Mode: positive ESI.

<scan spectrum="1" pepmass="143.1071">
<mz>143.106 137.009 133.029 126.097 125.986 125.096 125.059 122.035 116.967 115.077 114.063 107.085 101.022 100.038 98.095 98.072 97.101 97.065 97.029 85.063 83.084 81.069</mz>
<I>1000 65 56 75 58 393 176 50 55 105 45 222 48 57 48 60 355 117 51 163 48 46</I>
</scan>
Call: Composition C8H15O2+; not identified further. A better scan would help confirm this. Eluted at 0.8 min.

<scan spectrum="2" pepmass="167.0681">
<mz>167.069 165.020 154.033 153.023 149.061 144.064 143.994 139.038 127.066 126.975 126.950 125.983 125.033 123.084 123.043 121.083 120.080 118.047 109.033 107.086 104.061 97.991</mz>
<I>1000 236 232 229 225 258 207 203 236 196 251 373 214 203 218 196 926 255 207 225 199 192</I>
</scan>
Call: No confident formula. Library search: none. Eluted at 0.8 min.

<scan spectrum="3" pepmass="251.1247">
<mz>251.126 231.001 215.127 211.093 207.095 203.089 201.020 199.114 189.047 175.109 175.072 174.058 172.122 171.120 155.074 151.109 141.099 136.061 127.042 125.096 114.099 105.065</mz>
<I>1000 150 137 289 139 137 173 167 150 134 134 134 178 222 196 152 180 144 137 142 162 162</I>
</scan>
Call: Ion formula probably C12H20NaO4+. A better scan would help confirm this. Much of the strong signal is not assigned to this ion. Eluted at 0.9 min.

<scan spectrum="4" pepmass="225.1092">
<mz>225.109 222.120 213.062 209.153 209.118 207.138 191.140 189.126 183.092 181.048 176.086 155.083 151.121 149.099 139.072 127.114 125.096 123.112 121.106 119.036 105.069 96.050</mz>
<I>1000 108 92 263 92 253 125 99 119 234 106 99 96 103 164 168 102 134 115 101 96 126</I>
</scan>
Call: Ion formula probably C10H18NaO4+. This spectrum alone may not be enough to confirm it. Eluted at 0.9 min.

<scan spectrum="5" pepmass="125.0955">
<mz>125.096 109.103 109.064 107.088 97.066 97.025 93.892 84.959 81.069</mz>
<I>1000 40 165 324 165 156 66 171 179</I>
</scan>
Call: Ion formula probably C8H13O+. A better scan would help confirm this. Eluted at 0.9 min.

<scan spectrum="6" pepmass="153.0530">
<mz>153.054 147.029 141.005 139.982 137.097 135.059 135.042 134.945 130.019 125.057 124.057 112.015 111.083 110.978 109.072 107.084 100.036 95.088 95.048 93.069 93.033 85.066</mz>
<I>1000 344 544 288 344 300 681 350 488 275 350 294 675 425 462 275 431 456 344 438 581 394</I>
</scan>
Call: Mass differences fit H2O to 135.042, CO to 125.057. Low-mass fragments fit 93.069 C7H9+, 85.066 C5H9O+. No confident formula. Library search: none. Eluted at 0.9 min.

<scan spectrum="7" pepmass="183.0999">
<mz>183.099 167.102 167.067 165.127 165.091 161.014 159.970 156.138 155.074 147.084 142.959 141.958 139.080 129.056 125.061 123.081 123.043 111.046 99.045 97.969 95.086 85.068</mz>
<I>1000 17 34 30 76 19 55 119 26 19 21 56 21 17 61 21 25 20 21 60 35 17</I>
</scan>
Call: Ion formula probably C6H11N6O+. A better scan would help confirm this. Eluted at 0.8 min.

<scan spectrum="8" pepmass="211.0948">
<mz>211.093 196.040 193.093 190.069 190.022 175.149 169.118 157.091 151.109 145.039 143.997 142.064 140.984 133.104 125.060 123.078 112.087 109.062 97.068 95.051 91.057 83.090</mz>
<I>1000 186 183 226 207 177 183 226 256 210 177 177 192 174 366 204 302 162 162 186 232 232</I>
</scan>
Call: Ion formula probably C9H16NaO4+. Another ion of the same compound would help confirm this. Much of the strong signal is not assigned to this ion. Eluted at 0.8 min.

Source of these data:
Listed for the study as a whole: Homo sapiens, environmental samples
Instrument: maXis
Preparation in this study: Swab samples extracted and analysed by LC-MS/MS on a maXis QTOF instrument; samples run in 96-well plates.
Material: house floor surface
Study: Amazon skin and environmental samples
Accession: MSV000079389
